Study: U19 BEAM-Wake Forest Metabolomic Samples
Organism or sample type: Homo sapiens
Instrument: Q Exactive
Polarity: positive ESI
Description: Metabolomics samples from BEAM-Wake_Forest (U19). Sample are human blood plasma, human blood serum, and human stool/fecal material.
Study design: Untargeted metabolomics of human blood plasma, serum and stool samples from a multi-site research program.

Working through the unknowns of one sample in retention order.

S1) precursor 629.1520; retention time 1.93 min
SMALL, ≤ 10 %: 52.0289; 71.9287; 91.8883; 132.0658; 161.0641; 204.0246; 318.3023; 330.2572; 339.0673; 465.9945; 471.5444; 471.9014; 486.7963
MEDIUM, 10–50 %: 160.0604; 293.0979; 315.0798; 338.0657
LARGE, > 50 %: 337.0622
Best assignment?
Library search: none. No confident formula. Fragments with one fitting formula: 160.0604 C6H10NO4+, 132.0658 C5H10NO3+.

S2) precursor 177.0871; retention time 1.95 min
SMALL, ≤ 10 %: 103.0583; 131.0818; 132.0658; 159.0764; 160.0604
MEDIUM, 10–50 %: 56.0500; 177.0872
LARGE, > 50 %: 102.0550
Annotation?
Fragment formulas: 159.0764 C6H11N2O3+, 131.0818 C5H11N2O2+, 102.0550 C4H8NO2+, 56.0500 C3H6N+. Likely Ethylenediaminediacetic acid, O=C(O)CNCCNCC(=O)O (C6H12N2O4, [M+H]+). Likely class: Carboxylic acids and derivatives. Estimated probability 0.72.
Possible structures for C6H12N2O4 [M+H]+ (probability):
72% Ethylenediaminediacetic acid, O=C(O)CNCCNCC(=O)O
11% 2-[2-aminoethyl(carboxymethyl)amino]acetic acid, NCCN(CC(=O)O)CC(=O)O
17% not listed

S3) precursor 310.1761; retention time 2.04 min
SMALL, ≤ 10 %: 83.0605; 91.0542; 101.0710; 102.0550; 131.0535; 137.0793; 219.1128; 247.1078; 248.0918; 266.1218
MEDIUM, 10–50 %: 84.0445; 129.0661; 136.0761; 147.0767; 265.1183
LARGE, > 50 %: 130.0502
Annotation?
Fragment formulas: 265.1183 C13H17N2O4+, 147.0767 C5H11N2O3+, 136.0761 C8H10NO+, 130.0502 C5H8NO3+, 129.0661 C5H9N2O2+, 84.0445 C4H6NO+. Ion formula probably C15H24N3O4+. Likely class: Carboxylic acids and derivatives. Estimated probability 0.89.

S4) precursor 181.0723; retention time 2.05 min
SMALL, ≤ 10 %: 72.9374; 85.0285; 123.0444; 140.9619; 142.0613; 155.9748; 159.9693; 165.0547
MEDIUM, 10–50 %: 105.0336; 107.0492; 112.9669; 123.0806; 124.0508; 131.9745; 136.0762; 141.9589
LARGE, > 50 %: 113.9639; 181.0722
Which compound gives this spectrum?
Composition C7H9N4O2+; not identified further. This scan alone may not settle the call.

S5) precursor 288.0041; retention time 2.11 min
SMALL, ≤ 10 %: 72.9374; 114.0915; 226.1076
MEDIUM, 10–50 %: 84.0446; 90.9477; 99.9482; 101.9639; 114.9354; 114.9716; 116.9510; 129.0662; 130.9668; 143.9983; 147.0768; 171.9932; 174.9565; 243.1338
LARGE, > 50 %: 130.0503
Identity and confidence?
Reads as iron adduct ion (FeC8H12N2O6+). Estimated probability 0.79.

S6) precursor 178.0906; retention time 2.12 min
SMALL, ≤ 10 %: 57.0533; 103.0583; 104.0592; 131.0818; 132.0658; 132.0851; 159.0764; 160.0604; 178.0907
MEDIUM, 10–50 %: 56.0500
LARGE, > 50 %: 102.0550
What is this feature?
Peaks explained: 102.0550 C4H8NO2+, 56.0500 C3H6N+. Ion C7H16NO2S+, likely [M+H]+ of C7H15NO2S; structure open. Likely class: Carboxylic acids and derivatives. Estimated probability 0.89.

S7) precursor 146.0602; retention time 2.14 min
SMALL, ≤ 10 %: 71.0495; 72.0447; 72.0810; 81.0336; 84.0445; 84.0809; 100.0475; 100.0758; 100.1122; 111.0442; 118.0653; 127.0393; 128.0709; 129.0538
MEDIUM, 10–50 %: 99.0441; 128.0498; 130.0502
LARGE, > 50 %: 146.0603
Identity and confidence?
Ion formula probably C9H8NO+.

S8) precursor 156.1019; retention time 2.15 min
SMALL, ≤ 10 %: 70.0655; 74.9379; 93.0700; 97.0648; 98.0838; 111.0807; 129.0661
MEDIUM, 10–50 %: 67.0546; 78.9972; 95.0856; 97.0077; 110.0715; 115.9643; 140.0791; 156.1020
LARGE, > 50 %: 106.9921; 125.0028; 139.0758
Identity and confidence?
Composition C8H14NO2+; not identified further. Some main peaks are unassigned, so the spectrum may be mixed.
